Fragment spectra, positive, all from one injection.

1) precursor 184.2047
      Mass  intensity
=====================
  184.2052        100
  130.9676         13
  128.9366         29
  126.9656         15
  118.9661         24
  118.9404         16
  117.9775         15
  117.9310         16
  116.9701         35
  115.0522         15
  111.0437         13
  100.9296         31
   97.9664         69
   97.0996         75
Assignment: Fragments with one fitting formula: 97.0996 C7H13+. Retention time: 7.8 min.

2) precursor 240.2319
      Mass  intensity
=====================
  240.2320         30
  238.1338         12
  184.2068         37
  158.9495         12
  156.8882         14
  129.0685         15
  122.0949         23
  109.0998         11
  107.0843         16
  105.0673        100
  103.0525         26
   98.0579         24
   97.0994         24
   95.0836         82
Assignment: Best ion formula, uncertain: C15H30NO+. Retention time: 8.1 min.
Fragment ions: m/z 95.0836 C7H11+ loss of C8H19NO | m/z 97.0994 C7H13+ loss of C8H17NO | m/z 98.0579 C5H8NO+ loss of C10H22 | m/z 105.0673 C8H9+ loss of C7H21NO | m/z 107.0843 C8H11+ loss of C7H19NO | m/z 109.0998 C8H13+ loss of C7H17NO | m/z 122.0949 C8H12N+ loss of C7H18O | m/z 240.2320 C15H30NO+ precursor

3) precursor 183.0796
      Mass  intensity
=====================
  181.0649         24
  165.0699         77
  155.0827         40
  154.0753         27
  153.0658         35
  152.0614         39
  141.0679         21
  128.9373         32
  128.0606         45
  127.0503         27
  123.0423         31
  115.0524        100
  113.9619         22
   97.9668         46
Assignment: Ion formula C13H11O+; adduct and structure open. Retention time: 8.2 min.

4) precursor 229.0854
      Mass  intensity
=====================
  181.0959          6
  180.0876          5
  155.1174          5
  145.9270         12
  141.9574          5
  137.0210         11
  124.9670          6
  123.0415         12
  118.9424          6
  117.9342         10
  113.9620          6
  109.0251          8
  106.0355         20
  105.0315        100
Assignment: Ion C14H13O3+, likely [M+H]+ of C14H12O3; structure open. Retention time: 8.2 min.
Ranked candidates for C14H12O3 [M+H]+: 7% Benzilic acid, O=C(O)C(O)(c1ccccc1)c1ccccc1 | 3% 2-Methoxyphenyl benzoate, COc1ccccc1OC(=O)c1ccccc1 | 90% none of these
Fragment ions: m/z 105.0315 C7H5O+ loss of C7H8O2 | m/z 123.0415 C7H7O2+ loss of C7H6O | m/z 137.0210 C7H5O3+ loss of C7H8

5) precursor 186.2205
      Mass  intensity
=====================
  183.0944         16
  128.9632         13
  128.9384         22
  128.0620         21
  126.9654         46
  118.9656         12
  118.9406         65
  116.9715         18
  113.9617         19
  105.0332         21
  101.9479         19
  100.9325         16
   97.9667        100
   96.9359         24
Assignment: Best ion formula, uncertain: C12H28N+. Much of the strong signal is not assigned to this ion. Retention time: 8.3 min.

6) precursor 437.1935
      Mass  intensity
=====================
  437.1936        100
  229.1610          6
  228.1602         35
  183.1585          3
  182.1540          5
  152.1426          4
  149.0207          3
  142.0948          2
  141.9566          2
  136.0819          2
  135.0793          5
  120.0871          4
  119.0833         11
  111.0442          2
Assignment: Best ion formula, uncertain: C24H30NaO6+. This ion alone may not settle the call. Retention time: 8.4 min.

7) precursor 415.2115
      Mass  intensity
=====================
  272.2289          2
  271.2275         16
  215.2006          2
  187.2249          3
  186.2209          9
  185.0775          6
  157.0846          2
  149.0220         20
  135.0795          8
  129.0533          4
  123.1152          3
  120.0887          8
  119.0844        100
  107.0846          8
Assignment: Ion C24H31O6+, likely [M+H]+ of C24H30O6; structure open. Retention time: 8.5 min.
Fragment ions: m/z 107.0846 C8H11+ | m/z 119.0844 C9H11+ | m/z 135.0795 C9H11O+ | m/z 149.0220 C8H5O3+ | m/z 185.0775 C9H13O4+

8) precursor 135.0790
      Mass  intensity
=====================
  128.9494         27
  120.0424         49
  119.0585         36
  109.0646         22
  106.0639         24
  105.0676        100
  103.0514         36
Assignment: Best ion formula, uncertain: C9H11O+. This scan alone may not settle the call. Much of the strong signal is not assigned to this ion. Retention time: 8.9 min.

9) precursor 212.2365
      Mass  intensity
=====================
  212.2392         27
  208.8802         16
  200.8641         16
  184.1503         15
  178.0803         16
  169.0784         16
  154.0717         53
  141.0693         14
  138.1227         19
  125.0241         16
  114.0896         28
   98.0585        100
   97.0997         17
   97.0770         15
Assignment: Best ion formula, uncertain: C14H30N+. This scan alone may not settle the call. Much of the strong signal is not assigned to this ion. Retention time: 8.9 min.

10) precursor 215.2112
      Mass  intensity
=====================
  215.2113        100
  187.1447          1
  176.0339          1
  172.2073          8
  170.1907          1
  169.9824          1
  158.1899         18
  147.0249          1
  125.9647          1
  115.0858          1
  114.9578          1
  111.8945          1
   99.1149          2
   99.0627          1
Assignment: Fragments with one fitting formula: 158.1899 C10H24N+, 115.0858 C5H11N2O+, 99.1149 C7H15+. Retention time: 9.1 min.

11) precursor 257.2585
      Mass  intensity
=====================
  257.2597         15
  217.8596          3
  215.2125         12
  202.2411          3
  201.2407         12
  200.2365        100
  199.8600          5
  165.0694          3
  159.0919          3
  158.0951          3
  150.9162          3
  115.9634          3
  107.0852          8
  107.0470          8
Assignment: Neutral losses: C3H6 to 215.2125. Ranked ion formulas (unconfirmed): C15H33N2O+, score 0.13. Retention time: 9.1 min.

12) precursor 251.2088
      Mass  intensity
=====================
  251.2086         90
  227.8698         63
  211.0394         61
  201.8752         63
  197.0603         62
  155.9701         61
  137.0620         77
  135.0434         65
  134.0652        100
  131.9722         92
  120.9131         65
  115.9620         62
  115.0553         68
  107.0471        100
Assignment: Best ion formula, uncertain: C13H28N2NaO+. This ion alone may not settle the call. Much of the strong signal is not assigned to this ion. Retention time: 9.6 min.

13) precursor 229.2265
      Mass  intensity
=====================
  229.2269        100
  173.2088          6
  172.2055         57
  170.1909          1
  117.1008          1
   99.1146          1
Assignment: Ion C13H29N2O+, likely [M+H]+ of C13H28N2O; structure open. This scan alone may not settle the call. Retention time: 9.6 min.
Ranked candidates for C13H28N2O [M+H]+: 39% 2-amino-N-undecylacetamide, CCCCCCCCCCCNC(=O)CN | 61% none of these
Fragment ions: m/z 172.2055 C11H26N+ loss of C2H3NO | m/z 229.2269 C13H29N2O+ precursor

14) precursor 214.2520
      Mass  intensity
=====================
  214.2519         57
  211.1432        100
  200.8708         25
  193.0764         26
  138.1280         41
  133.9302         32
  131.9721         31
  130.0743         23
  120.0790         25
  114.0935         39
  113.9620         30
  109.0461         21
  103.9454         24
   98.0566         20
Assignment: Best ion formula, uncertain: C14H32N+. Much of the strong signal is not assigned to this ion. Retention time: 9.7 min.

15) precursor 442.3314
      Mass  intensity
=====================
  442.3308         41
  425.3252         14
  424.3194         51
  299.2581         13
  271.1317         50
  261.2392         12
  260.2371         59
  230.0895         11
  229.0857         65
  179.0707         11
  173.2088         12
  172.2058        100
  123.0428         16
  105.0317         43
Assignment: Neutral losses: H2O to 424.3194. Ranked ion formulas (unconfirmed): C28H44NO3+, score 0.72. Top candidate: [M+H]+ of C28H43NO3. If C28H44NO3+: fragment formulas: 424.3194 C28H42NO2+, 271.1317 C17H19O3+, 260.2371 C18H30N+, 229.0857 C14H13O3+, 172.2058 C11H26N+, 123.0428 C7H7O2+, 105.0317 C7H5O+. Retention time: 9.7 min.

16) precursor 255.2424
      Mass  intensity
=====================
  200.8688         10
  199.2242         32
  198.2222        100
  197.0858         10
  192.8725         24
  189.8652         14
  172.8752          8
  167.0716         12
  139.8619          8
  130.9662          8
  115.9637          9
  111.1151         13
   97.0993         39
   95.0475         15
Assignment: Fragments with one fitting formula: 111.1151 C8H15+, 97.0993 C7H13+. Retention time: 10.1 min.

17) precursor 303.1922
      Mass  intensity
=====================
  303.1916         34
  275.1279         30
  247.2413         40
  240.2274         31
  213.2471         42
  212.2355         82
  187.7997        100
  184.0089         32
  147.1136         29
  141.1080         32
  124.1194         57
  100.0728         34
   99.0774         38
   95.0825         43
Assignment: Ion formula C17H28NaO3+; adduct and structure open. This ion alone may not settle the call. Much of the strong signal is not assigned to this ion. Retention time: 10.1 min.

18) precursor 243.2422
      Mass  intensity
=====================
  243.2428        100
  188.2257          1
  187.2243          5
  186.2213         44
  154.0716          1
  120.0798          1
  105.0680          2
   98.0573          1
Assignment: Ranked ion formulas (unconfirmed): C14H31N2O+, score 0.56. Top candidate: [M+H]+ of C14H30N2O. If C14H31N2O+: fragments: 186.2213 C12H28N+, 105.0680 C8H9+. Retention time: 10.4 min.

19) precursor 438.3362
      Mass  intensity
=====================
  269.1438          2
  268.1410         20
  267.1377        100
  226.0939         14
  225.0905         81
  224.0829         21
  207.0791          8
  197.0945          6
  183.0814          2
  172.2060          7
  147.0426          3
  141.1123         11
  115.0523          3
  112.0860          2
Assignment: Ranked ion formulas (unconfirmed): C29H44NO2+, score 0.55. If C29H44NO2+: fragments: 267.1377 C18H19O2+, 225.0905 C15H13O2+, 207.0791 C15H11O+, 197.0945 C14H13O+, 172.2060 C11H26N+. Retention time: 10.6 min.

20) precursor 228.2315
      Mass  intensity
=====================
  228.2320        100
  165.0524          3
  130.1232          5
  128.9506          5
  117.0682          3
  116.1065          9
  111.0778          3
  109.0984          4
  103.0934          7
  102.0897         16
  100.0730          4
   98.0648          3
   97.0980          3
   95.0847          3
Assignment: Best ion formula, uncertain: C14H30NO+. Retention time: 10.9 min.

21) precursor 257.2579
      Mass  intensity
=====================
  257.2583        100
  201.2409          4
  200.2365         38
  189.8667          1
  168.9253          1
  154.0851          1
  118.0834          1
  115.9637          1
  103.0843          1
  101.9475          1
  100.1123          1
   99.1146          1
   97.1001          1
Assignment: Ion C15H33N2O+, likely [M+H]+ of C15H32N2O; structure open. Retention time: 10.9 min.
Fragment ions: m/z 200.2365 C13H30N+ loss of C2H3NO | m/z 257.2583 C15H33N2O+ precursor

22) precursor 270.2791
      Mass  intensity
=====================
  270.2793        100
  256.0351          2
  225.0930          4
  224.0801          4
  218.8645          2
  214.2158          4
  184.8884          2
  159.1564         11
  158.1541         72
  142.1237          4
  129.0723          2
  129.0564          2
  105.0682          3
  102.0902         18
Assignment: Ion C17H36NO+, likely [M+H]+ of C17H35NO; structure open. This scan alone may not settle the call. Retention time: 11.2 min.
Ranked candidates for C17H35NO [M+H]+: 21% N-octylnonanamide, CCCCCCCCNC(=O)CCCCCCCC | 4% N-(2-ethylhexyl)-3,5,5-trimethylhexanamide, CCCCC(CC)CNC(=O)CC(C)CC(C)(C)C | 3% 7-methyl-N-octyloctanamide, CCCCCCCCNC(=O)CCCCCC(C)C | 72% none of these
Fragment ions: m/z 102.0902 C5H12NO+ loss of C12H24 | m/z 158.1541 C9H20NO+ loss of C8H16 | m/z 214.2158 C13H28NO+ loss of C4H8 | m/z 270.2793 C17H36NO+ precursor

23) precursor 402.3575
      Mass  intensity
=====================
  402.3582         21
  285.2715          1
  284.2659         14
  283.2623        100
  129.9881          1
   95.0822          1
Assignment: [M]+ of C23H48NO4; probably 2-hexadecanoyloxyethyl-bis(2-hydroxyethyl)-methylazanium, CCCCCCCCCCCCCCCC(=O)OCC[N+](C)(CCO)CCO or a near isomer. Retention time: 11.3 min.
Ranked candidates: 70% 2-hexadecanoyloxyethyl-bis(2-hydroxyethyl)-methylazanium, CCCCCCCCCCCCCCCC(=O)OCC[N+](C)(CCO)CCO as [M]+ | 5% 2-[2-[2-(methylamino)ethoxy]ethoxy]ethyl hexadecanoate, CCCCCCCCCCCCCCCC(=O)OCCOCCOCCNC as [M+H]+ | 25% none of these
Fragment ions: m/z 283.2623 C18H35O2+ loss of C5H13NO2 | m/z 402.3582 C23H48NO4+ precursor

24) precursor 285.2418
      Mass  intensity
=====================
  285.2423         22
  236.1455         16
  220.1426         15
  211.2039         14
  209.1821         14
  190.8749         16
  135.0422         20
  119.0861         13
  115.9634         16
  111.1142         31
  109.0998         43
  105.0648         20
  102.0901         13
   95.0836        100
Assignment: Best ion formula, uncertain: C17H33O3+. Retention time: 11.4 min.
Fragment ions: m/z 95.0836 C7H11+ loss of C10H22O3 | m/z 109.0998 C8H13+ loss of C9H20O3 | m/z 111.1142 C8H15+ loss of C9H18O3 | m/z 119.0861 C9H11+ loss of C8H22O3 | m/z 211.2039 C14H27O+ loss of C3H6O2 | m/z 285.2423 C17H33O3+ precursor

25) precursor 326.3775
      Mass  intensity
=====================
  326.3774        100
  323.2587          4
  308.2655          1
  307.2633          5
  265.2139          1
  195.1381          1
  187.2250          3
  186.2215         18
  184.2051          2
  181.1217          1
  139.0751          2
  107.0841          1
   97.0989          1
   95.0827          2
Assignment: [M]+ of C22H48N; a weak lead is Didecyl-dimethylammonium, CCCCCCCCCC[N+](C)(C)CCCCCCCCCC or something close to it. Likely class: Organonitrogen compounds. Retention time: 11.8 min.
Ranked candidates for C22H48N [M]+: 61% Didecyl-dimethylammonium, CCCCCCCCCC[N+](C)(C)CCCCCCCCCC | 39% none of these
Fragment ions: m/z 97.0989 C7H13+ | m/z 184.2051 C12H26N+ loss of C10H22 | m/z 186.2215 C12H28N+ loss of C10H20 | m/z 326.3774 C22H48N+ precursor

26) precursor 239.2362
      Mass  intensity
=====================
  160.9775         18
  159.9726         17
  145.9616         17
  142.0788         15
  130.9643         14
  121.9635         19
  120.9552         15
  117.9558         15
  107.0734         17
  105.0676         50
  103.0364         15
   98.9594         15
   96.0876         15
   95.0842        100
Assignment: Best ion formula, uncertain: C16H31O+. Much of the strong signal is not assigned to this ion. Retention time: 12.4 min.

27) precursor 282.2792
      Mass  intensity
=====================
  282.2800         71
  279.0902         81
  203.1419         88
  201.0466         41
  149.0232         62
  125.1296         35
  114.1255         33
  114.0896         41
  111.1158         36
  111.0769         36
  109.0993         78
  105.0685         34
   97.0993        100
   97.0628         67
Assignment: Fragments with one fitting formula: 125.1296 C9H17+, 114.1255 C7H16N+, 111.1158 C8H15+, 97.0993 C7H13+. Retention time: 12.5 min.

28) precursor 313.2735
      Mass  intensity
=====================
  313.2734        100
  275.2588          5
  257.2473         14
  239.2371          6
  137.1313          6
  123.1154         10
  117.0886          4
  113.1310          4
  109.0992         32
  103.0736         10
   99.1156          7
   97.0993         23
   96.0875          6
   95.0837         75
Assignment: Probably MG 16:0, C19H38O4, as [M+H-H2O]+. Retention time: 12.6 min.
Fragment ions: m/z 95.0837 C7H11+ | m/z 97.0993 C7H13+ | m/z 99.1156 C7H15+ | m/z 103.0736 C5H11O2+ | m/z 109.0992 C8H13+ | m/z 113.1310 C8H17+ | m/z 117.0886 C6H13O2+ loss of C13H24O | m/z 123.1154 C9H15+ loss of C10H22O3 | m/z 137.1313 C10H17+ loss of C9H20O3 | m/z 239.2371 C16H31O+ loss of C3H6O2 | m/z 257.2473 C16H33O2+ loss of C3H4O | m/z 313.2734 C19H37O3+ precursor

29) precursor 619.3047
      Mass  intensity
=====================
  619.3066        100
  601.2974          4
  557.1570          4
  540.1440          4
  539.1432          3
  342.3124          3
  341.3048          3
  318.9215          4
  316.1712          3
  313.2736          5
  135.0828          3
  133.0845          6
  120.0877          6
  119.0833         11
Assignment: Unassigned. Retention time: 12.6 min.

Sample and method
Source: Photorhabdus
Instrument: impact
Preparation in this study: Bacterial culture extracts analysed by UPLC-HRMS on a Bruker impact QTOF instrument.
Data set: Xenorhabdus Photorhabdus GoetheUni
Accession: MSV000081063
